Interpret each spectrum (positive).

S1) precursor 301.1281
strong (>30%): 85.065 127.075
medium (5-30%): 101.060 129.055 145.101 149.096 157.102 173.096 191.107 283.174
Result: Best ion formula, uncertain: C14H21O7+. Elutes at 7.4 min.
Annotated peaks: 85.065 C5H9O+ | 101.060 C5H9O2+ | 127.075 C7H11O2+ | 129.055 C6H9O3+ | 145.101 C11H13+ | 149.096 C10H13O+ | 157.102 C12H13+ | 173.096 C12H13O+ | 191.107 C12H15O2+

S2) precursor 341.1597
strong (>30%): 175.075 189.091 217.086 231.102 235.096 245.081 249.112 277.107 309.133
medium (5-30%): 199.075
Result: Ion C17H25O7+, likely [M+H]+ of C17H24O7; structure open. Elutes at 6.9 min.
Annotated peaks: 175.075 C11H11O2+ | 189.091 C12H13O2+ | 231.102 C14H15O3+ | 235.096 C13H15O4+ | 245.081 C14H13O4+ | 249.112 C14H17O4+ | 277.107 C15H17O5+ | 309.133 C16H21O6+

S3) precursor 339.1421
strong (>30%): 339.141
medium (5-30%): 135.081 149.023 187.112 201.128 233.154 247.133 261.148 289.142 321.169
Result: Reads as calcium adduct ion (CaC15H27N2O2S+). Elutes at 8.0 min.

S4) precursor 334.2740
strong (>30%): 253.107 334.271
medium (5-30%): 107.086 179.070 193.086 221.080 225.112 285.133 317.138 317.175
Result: Fragments with one fitting formula: 107.086 C8H11+. Elutes at 7.5 min.

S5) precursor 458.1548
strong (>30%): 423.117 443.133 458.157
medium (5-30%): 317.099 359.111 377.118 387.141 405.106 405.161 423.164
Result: Precursor loses H2O + NH3 to 423.117. Elutes at 4.4 min.

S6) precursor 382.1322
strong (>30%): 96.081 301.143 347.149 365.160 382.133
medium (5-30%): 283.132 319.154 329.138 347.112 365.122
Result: Fragments with one fitting formula: 96.081 C6H10N+. Elutes at 5.1 min.

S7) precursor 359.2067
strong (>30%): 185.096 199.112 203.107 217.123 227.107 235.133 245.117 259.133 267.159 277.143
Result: Ion C18H31O7+, likely [M+H]+ of C18H30O7; structure open. Elutes at 6.3 min.
Annotated peaks: 185.096 C13H13O+ | 227.107 C15H15O2+ | 245.117 C15H17O3+ | 259.133 C16H19O3+ | 267.159 C15H23O4+ | 277.143 C16H21O4+

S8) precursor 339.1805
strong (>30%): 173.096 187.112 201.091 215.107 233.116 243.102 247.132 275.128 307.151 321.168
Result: Ion C18H27O6+, likely [M+H]+ of C18H26O6; structure open. Elutes at 8.3 min.
Annotated peaks: 173.096 C12H13O+ | 187.112 C13H15O+ | 233.116 C14H17O3+ | 243.102 C15H15O3+ | 247.132 C15H19O3+ | 275.128 C16H19O4+ | 321.168 C18H25O5+

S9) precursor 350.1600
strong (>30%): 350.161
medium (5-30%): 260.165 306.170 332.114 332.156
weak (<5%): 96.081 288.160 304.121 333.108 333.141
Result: Best ion formula, uncertain: C18H24NO6+. Elutes at 2.5 min.
Annotated peaks: 96.081 C6H10N+ | 260.165 C16H22NO2+ | 288.160 C17H22NO3+ | 306.170 C17H24NO4+ | 350.161 C18H24NO6+ (precursor)

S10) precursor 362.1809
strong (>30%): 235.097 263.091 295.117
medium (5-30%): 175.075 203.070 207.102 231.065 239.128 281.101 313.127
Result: [M+NH4]+ of C16H24O8; a weak lead is COC(=O)CC1C2C(OC)OCC2(C)C(C)(C(=O)OC)C1C(=O)O or something close to it. Likely class: Carboxylic acids and derivatives. Elutes at 6.4 min.
Annotated peaks: 175.075 C11H11O2+ | 231.065 C13H11O4+ | 235.097 C13H15O4+ | 239.128 C13H19O4+ | 263.091 C14H15O5+ | 281.101 C14H17O6+ | 295.117 C15H19O6+ | 313.127 C15H21O7+

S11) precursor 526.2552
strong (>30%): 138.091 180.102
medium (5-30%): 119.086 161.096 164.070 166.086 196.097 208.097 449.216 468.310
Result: Formula candidates: C28H36N3O7+ (95% of fragment height). Fragments with one fitting formula: 138.091 C8H12NO+, 119.086 C9H11+. Elutes at 7.6 min.

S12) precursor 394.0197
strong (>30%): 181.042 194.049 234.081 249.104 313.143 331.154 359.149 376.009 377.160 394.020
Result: Precursor loses H2O to 376.009. Elutes at 6.1 min.

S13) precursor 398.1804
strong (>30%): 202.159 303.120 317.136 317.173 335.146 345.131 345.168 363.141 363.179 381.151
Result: Best ion formula, uncertain: C19H28NO8+. Another ion of the same compound would help confirm this. Elutes at 6.3 min.

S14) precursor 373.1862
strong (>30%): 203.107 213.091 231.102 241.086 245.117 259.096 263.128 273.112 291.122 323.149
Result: Ion C18H29O8+, likely [M+H]+ of C18H28O8; structure open. Elutes at 7.4 min.
Annotated peaks: 203.107 C13H15O2+ | 241.086 C15H13O3+ | 245.117 C15H17O3+ | 259.096 C15H15O4+ | 263.128 C15H19O4+ | 273.112 C16H17O4+ | 291.122 C16H19O5+ | 323.149 C17H23O6+

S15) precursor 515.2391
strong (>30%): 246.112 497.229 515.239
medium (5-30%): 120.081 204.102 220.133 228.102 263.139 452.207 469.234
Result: Ion C27H35N2O8+, likely [M+H]+ of C27H34N2O8; structure open. Elutes at 4.5 min.
Annotated peaks: 120.081 C8H10N+ | 204.102 C12H14NO2+ | 220.133 C13H18NO2+ | 228.102 C14H14NO2+ | 246.112 C14H16NO3+ | 263.139 C14H19N2O3+ | 452.207 C26H30NO6+ | 469.234 C26H33N2O6+ | 497.229 C27H33N2O7+ | 515.239 C27H35N2O8+ (precursor)

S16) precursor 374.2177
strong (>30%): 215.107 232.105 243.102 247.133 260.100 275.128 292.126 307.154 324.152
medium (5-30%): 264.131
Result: Ion C18H32NO7+, likely [M+NH4]+ of C18H28O7; structure open. Much of the strong signal is not assigned to this ion. Elutes at 7.5 min.

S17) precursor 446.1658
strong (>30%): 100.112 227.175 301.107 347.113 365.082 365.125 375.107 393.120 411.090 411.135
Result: Ion formula C19H28NO11+; adduct and structure open. Elutes at 2.9 min.
Annotated peaks: 301.107 C17H17O5+ | 347.113 C18H19O7+ | 375.107 C19H19O8+ | 393.120 C19H21O9+

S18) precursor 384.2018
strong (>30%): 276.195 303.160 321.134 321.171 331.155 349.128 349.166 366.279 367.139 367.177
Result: Ion formula C19H30NO7+; adduct and structure open. Elutes at 6.1 min.
Annotated peaks: 276.195 C17H26NO2+ | 303.160 C18H23O4+ | 321.134 C17H21O6+ | 321.171 C18H25O5+ | 331.155 C19H23O5+

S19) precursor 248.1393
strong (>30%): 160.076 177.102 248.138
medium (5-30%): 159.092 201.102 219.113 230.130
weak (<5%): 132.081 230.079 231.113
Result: Tentatively 3-amino-N-[2-(5-hydroxy-1H-indol-3-yl)ethyl]propanamide, NCCC(=O)NCCc1c[nH]c2ccc(O)cc12 (C13H17N3O2, [M+H]+). Elutes at 2.8 min.
Possible structures for C13H17N3O2 [M+H]+ (probability): 3-amino-N-[2-(5-hydroxy-1H-indol-3-yl)ethyl]propanamide, NCCC(=O)NCCc1c[nH]c2ccc(O)cc12 0.69 | not listed 0.31
Annotated peaks: 132.081 C9H10N+ | 159.092 C10H11N2+ | 160.076 C10H10NO+ | 177.102 C10H13N2O+ | 201.102 C12H13N2O+ | 219.113 C12H15N2O2+ | 230.130 C13H16N3O+ | 248.138 C13H18N3O2+ (precursor)

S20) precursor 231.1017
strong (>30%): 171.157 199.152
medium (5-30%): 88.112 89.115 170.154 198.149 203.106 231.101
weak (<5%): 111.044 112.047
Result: Best ion formula, uncertain: C14H15O3+. Much of the strong signal is not assigned to this ion. Elutes at 7.1 min.

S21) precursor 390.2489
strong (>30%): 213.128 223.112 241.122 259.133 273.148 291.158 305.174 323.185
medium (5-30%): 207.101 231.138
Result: Ion C19H36NO7+, likely [M+NH4]+ of C19H32O7; structure open. Elutes at 8.3 min.
Annotated peaks: 207.101 C12H15O3+ | 213.128 C15H17O+ | 259.133 C16H19O3+ | 273.148 C17H21O3+ | 291.158 C17H23O4+ | 305.174 C18H25O4+ | 323.185 C18H27O5+

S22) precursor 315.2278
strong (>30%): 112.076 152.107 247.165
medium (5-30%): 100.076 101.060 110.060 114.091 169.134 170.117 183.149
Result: Formula candidates: C16H31N2O4+ (77% of fragment height). Precursor loses C5H8 to 247.165. Fragments with one fitting formula: 170.117 C9H16NO2+, 169.134 C9H17N2O+, 152.107 C9H14NO+, 114.091 C6H12NO+, 112.076 C6H10NO+, 110.060 C6H8NO+, 101.060 C5H9O2+, 100.076 C5H10NO+. Elutes at 3.7 min.

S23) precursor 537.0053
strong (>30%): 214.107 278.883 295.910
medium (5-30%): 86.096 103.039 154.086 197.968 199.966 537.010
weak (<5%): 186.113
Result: Fragments with one fitting formula: 154.086 C8H12NO2+, 103.039 C4H7O3+, 86.096 C5H12N+. Elutes at 8.4 min.

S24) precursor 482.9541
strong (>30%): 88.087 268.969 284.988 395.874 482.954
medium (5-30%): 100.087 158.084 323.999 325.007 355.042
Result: Formula candidates: C10H14KN4O10P2S+ (94% of fragment height). Fragments with one fitting formula: 100.087 C4H10N3+, 88.087 C3H10N3+. Elutes at 7.2 min.

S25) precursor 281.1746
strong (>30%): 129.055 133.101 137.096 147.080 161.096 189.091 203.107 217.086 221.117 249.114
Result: Best ion formula, uncertain: C16H25O4+. Elutes at 6.5 min.
Annotated peaks: 129.055 C6H9O3+ | 133.101 C10H13+ | 137.096 C9H13O+ | 147.080 C10H11O+ | 161.096 C11H13O+ | 203.107 C13H15O2+ | 221.117 C13H17O3+

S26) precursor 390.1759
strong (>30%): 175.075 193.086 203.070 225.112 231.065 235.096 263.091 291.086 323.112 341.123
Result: Ion C17H28NO9+, likely [M+NH4]+ of C17H24O9; structure open. Elutes at 6.6 min.
Annotated peaks: 175.075 C11H11O2+ | 193.086 C11H13O3+ | 203.070 C12H11O3+ | 225.112 C12H17O4+ | 263.091 C14H15O5+ | 291.086 C15H15O6+ | 323.112 C16H19O7+ | 341.123 C16H21O8+

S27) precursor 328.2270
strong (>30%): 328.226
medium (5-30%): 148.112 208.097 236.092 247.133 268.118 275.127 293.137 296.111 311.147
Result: Fragments with one fitting formula: 148.112 C10H14N+. Elutes at 5.4 min.

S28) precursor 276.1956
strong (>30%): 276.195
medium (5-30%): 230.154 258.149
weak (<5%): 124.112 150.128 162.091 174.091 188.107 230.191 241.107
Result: Ion C17H26NO2+, likely [M+H]+ of C17H25NO2; structure open. Elutes at 4.2 min.
Annotated peaks: 124.112 C8H14N+ | 150.128 C10H16N+ | 174.091 C11H12NO+ | 230.154 C15H20NO+ | 276.195 C17H26NO2+ (precursor)

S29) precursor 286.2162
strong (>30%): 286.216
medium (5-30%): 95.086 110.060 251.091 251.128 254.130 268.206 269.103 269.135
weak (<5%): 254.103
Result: Best ion formula, uncertain: C19H28NO+. Elutes at 4.7 min.

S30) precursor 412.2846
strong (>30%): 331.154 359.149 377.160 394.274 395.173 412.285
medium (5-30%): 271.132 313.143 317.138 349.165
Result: Precursor loses H2O to 394.274. Elutes at 5.5 min.

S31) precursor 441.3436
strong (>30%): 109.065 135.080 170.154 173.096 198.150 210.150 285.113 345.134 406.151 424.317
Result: Ion C23H45N4O4+, likely [M+H]+ of C23H44N4O4; structure open. This scan alone may not settle the call. Elutes at 5.8 min.
Annotated peaks: 109.065 C7H9O+ | 135.080 C9H11O+ | 170.154 C10H20NO+ | 173.096 C12H13O+ | 198.150 C11H20NO2+ | 210.150 C12H20NO2+ | 424.317 C23H42N3O4+

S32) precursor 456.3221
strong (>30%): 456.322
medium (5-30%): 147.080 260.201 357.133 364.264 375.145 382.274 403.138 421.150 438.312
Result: Precursor loses H2O to 438.312. Elutes at 4.5 min.

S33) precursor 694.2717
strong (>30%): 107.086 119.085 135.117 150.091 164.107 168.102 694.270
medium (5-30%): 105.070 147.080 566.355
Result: Formula candidates: C33H44NO15+ (90% of fragment height); C37H41N3NaO9+ (95% of fragment height). If C33H44NO15+: assigned ions: 168.102 C9H14NO2+, 164.107 C10H14NO+, 150.091 C9H12NO+, 147.080 C10H11O+, 135.117 C10H15+, 119.085 C9H11+, 107.086 C8H11+, 105.070 C8H9+. Elutes at 7.9 min.

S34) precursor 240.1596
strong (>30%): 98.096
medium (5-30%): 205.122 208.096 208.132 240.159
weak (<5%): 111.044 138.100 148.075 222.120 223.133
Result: Ion C13H22NO3+, likely [M+H]+ of C13H21NO3; structure open. Elutes at 6.3 min.
Annotated peaks: 98.096 C6H12N+ | 205.122 C13H17O2+ | 208.132 C12H18NO2+ | 223.133 C13H19O3+ | 240.159 C13H22NO3+ (precursor)

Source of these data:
Source given for the study: environmental samples
Instrument: Q Exactive
Extract: solid phase extraction (PPL), methanol
Method: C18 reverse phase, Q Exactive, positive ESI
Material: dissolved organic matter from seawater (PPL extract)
Project: Lab ETNP 2017 and 2018
